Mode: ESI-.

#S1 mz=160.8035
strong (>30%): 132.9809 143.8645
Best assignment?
Reads as inorganic or metal-containing ion. This scan alone may not settle the call. Confidence 0.78. The spectrum may be mixed. Elutes at 5.8 min. Energy setting: 40.

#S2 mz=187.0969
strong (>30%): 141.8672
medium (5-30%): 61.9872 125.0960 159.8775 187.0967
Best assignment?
Reads as inorganic or metal-containing ion. Confidence 0.80. The spectrum may be mixed. Elutes at 5.8 min. Energy setting: 40.

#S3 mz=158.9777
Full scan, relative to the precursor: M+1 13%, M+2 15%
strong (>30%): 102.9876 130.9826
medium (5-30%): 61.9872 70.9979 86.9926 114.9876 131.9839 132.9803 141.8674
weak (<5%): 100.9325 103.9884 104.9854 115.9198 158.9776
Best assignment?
Reads as inorganic or metal-containing ion. This scan alone may not settle the call. Confidence 0.78. Elutes at 5.8 min. Energy setting: 40.

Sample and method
Source: Homo sapiens
Instrument: Thermo Q Exactive HF-X Orbitrap
Preparation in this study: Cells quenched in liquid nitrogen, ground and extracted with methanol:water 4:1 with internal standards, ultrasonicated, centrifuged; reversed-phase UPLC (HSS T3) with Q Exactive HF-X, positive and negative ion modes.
Sample: material: gastric cancer cells; genotype: non-targeting control shRNA; method: negative ion mode; strain: SNU-668 Erastin-resistant; treatment: Control
Project: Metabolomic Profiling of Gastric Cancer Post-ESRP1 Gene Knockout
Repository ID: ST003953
